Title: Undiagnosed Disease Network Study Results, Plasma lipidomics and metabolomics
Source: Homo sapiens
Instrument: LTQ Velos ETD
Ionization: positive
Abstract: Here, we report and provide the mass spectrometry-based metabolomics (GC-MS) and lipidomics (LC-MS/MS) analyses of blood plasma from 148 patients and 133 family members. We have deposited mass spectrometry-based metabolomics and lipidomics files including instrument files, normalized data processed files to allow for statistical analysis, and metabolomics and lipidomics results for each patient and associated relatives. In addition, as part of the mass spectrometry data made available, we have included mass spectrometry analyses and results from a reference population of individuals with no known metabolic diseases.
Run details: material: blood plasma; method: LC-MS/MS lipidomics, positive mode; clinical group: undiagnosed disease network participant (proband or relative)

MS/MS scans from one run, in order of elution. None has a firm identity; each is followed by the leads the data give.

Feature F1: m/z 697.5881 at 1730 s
  147.1168/5 C11H15+
  161.1327/5 C12H17+
  327.2305/5
  328.2324/5
  329.2452/100 C20H34NaO2+
  369.3510/13 C27H45+
  697.5889/77 precursor
Assignment: C47H78NaO2+; most likely C47H78O2 as [M+Na]+. No structure assigned. Likely class: Steroids and steroid derivatives.

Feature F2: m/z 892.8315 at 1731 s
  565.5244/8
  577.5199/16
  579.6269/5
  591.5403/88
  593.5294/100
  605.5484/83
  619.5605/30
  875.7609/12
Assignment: The ion is C56H110NO6+. A better scan would help confirm this.

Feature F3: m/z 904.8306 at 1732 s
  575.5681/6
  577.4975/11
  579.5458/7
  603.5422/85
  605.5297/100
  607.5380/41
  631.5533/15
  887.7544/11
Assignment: Ion formula probably C57H110NO6+. A better scan would help confirm this. Some main peaks are unassigned, so the spectrum may be mixed.

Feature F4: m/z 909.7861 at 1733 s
  597.5837/7 C38H77O4+
  599.5502/9
  603.5782/8
  605.6213/7 C41H81O2+
  625.5508/100 C40H74NaO3+
  626.5901/22
  627.5733/76 C42H75O3+
  628.5771/13
  629.6096/25 C39H81O5+
  653.5929/20
Assignment: C57H106NaO6+; most likely C57H106O6 as [M+Na]+. No structure assigned. Likely class: Glycerolipids. A better scan would help confirm this.

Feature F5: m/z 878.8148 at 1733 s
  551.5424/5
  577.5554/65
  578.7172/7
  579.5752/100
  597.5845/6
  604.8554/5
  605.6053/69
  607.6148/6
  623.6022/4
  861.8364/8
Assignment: Ion formula probably C55H108NO6+.

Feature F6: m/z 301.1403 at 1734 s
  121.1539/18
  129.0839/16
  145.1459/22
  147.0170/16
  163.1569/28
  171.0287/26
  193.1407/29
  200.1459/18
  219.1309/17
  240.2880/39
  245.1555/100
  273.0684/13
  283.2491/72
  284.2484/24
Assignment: Ion formula probably C16H22NaO4+. A better scan would help confirm this.

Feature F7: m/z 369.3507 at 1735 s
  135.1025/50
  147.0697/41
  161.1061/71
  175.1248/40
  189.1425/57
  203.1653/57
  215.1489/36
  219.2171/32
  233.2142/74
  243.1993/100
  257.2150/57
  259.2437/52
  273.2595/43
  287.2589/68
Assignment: The ion is C27H45+. A better scan would help confirm this. Some main peaks are unassigned, so the spectrum may be mixed.

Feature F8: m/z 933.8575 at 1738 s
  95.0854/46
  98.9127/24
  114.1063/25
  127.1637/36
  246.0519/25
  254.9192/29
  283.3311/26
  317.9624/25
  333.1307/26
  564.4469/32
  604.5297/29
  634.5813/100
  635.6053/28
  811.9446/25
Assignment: Ion formula probably C58H113N2O6+. A better scan would help confirm this.

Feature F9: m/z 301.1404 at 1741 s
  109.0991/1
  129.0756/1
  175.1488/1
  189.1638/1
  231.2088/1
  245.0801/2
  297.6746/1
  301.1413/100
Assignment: Ion formula probably C16H22NaO4+.

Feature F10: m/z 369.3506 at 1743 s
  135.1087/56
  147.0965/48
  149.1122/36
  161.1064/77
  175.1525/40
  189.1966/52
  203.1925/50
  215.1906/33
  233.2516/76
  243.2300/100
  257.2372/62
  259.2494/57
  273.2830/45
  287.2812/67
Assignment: Ion formula probably C27H45+. A better scan would help confirm this. Some main peaks are unassigned, so the spectrum may be mixed.

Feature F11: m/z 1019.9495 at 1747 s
  95.0851/12 C7H11+
  109.1010/11 C8H13+
  121.1014/9 C9H13+
  123.1167/8 C9H15+
  135.1168/11 C10H15+
  147.1169/16 C11H15+
  149.1324/12 C11H17+
  161.1321/13 C12H17+
  175.1482/10 C13H19+
  369.3514/44 C27H45+
  689.6199/8 C48H81O2+
  697.6661/7 C51H85+
  737.6956/12 C54H89+
  1019.9508/100 precursor
Assignment: Tentatively CC(C)CCCC(C)C1CCC2C3CC=C4CC(CCCCCCCCC=CCCCCCCCC(=O)OC5CCC6(C)C(=CCC7C6CCC6(C)C(C(C)CCCC(C)C)CCC76)C5)CCC4(C)C3CCC12C or a related isomer (C72H122O2, [M+H]+). A better scan would help confirm this.
Candidates for C72H122O2 [M+H]+, with the chance of each: 0.61 CC(C)CCCC(C)C1CCC2C3CC=C4CC(CCCCCCCCC=CCCCCCCCC(=O)OC5CCC6(C)C(=CCC7C6CCC6(C)C(C(C)CCCC(C)C)CCC76)C5)CCC4(C)C3CCC12C; 0.39 something else

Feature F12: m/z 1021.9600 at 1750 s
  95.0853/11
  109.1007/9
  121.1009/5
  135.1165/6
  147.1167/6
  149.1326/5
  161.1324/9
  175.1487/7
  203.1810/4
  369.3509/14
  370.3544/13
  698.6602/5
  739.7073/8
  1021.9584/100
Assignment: Ion formula probably C72H123O2+. What was isolated is the M+2 isotope of that ion.

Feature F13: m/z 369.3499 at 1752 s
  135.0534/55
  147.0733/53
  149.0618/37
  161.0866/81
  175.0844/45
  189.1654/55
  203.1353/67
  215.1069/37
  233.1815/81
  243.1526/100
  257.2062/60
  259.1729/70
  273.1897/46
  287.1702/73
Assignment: The ion is C27H45+. A better scan would help confirm this. Some main peaks are unassigned, so the spectrum may be mixed.

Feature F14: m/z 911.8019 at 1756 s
  265.2527/1 C18H33O+
  577.5195/2 C37H69O4+
  599.5012/2 C37H68NaO4+
  605.5505/17
  606.5549/5
  607.5667/9 C39H75O4+
  608.5705/3
  627.5327/17 C39H72NaO4+
  628.5371/5
  629.5480/8
  630.5517/3
  633.5814/2
  655.5630/3 C41H76NaO4+
  911.8039/100 precursor
Assignment: C57H108NaO6+; most likely C57H108O6 as [M+Na]+. No structure assigned. Likely class: Glycerolipids.

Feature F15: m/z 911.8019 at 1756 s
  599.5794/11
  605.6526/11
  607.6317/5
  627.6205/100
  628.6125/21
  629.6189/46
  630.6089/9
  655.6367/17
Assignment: The ion is C57H108NaO6+. A better scan would help confirm this.

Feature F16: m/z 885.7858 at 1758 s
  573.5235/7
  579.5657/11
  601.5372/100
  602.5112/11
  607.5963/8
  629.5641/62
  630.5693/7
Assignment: The ion is C55H106NaO6+. A better scan would help confirm this.

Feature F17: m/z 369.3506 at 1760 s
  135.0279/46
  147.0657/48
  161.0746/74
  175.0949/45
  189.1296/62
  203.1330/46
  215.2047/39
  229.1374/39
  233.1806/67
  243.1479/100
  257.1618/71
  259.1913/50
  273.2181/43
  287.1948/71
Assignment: The ion is C27H45+. A better scan would help confirm this. Some main peaks are unassigned, so the spectrum may be mixed.

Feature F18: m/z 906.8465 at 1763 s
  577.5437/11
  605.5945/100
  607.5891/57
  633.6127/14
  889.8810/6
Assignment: Ion formula probably C57H112NO6+.

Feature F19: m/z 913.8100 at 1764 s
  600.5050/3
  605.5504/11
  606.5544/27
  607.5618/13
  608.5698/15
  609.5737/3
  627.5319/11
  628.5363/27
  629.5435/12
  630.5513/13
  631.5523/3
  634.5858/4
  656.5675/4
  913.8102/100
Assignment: Ion formula probably C57H108NaO6+. What was isolated is the M+2 isotope of that ion.

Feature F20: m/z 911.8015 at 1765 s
  95.0853/1 C7H11+
  109.1010/1 C8H13+
  265.2530/1 C18H33O+
  267.2682/1 C18H35O+
  577.5188/2
  599.5015/2 C37H68NaO4+
  605.5497/13
  607.5661/8
  627.5317/15 C39H72NaO4+
  629.5474/7
  633.5811/2
  655.5622/3 C41H76NaO4+
  911.8024/100 precursor
Assignment: C57H108NaO6+; most likely C57H108O6 as [M+Na]+. No structure assigned. Likely class: Glycerolipids.

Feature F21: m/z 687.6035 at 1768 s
  95.0852/9 C7H11+
  109.1008/10 C8H13+
  121.1009/6 C9H13+
  135.1167/10 C10H15+
  147.1170/18 C11H15+
  149.1322/12 C11H17+
  161.1324/21 C12H17+
  175.1480/10 C13H19+
  243.2091/6
  305.2448/100 C18H34NaO2+
  319.2605/19 C19H36NaO2+
  369.3526/6 C27H45+
  383.3670/37 C28H47+
  687.6048/78 precursor
Assignment: Likely SE 28:1/18:1, CCCCCCCCC=CCCCCCCCC(=O)OC1CCC2(C)C(=CCC3C2CCC2(C)C(C(C)CCC(C)C(C)C)CCC32)C1 or a close isomer (C46H80O2, [M+Na]+). Likely class: Steroids and steroid derivatives.
Candidates for C46H80O2 [M+Na]+, with the chance of each: 0.30 SE 28:1/18:1, CCCCCCCCC=CCCCCCCCC(=O)OC1CCC2(C)C(=CCC3C2CCC2(C)C(C(C)CCC(C)C(C)C)CCC32)C1; 0.03 CCCCCCCCC=CCCCCCCCC(=O)OC1CCC2(C)C(=CCC3C2CCC2(C)C(C(C)CCCC(C)CC)CCC32)C1; 0.67 something else

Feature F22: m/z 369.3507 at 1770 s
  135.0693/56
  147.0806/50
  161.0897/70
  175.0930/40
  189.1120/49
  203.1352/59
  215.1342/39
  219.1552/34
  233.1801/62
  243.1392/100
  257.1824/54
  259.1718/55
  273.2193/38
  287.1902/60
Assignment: The ion is C27H45+. A better scan would help confirm this. Some main peaks are unassigned, so the spectrum may be mixed.

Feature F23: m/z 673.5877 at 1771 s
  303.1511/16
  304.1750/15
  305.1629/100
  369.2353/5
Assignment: The ion is C45H78NaO2+. A better scan would help confirm this. Some main peaks are unassigned, so the spectrum may be mixed.

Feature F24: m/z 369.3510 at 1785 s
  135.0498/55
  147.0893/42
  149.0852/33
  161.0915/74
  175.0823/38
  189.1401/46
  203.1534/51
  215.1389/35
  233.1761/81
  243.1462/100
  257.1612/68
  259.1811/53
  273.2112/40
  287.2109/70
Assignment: The ion is C27H45+. A better scan would help confirm this. Some main peaks are unassigned, so the spectrum may be mixed.

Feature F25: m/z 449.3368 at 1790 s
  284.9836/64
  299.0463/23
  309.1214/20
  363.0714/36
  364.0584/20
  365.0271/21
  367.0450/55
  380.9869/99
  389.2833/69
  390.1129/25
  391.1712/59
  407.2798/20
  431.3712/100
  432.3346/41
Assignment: Ion formula probably C26H45N2O4+. A better scan would help confirm this. Some main peaks are unassigned, so the spectrum may be mixed.

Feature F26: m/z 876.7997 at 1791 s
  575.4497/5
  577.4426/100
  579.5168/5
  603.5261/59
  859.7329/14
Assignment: Ion formula probably C55H106NO6+. Some main peaks are unassigned, so the spectrum may be mixed.

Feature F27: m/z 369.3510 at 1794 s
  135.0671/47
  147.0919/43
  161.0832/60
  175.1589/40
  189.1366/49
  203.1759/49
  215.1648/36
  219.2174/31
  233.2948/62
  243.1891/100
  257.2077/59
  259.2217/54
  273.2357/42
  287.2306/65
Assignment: Ion formula probably C27H45+. A better scan would help confirm this. Some main peaks are unassigned, so the spectrum may be mixed.

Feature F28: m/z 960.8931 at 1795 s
  577.5307/52
  603.5557/29 C36H75O6+
  605.5867/13 C40H77O3+
  633.6173/5 C42H81O3+
  659.6287/14
  661.6362/100
  687.6398/53
  689.6849/5
  925.8297/9
  943.8130/61
Assignment: Ion formula probably C61H118NO6+.

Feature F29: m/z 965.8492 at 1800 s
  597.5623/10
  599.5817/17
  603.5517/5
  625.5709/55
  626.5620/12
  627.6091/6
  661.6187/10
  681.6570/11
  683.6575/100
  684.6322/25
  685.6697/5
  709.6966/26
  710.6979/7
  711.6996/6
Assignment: The ion is C61H114NaO6+. A better scan would help confirm this.
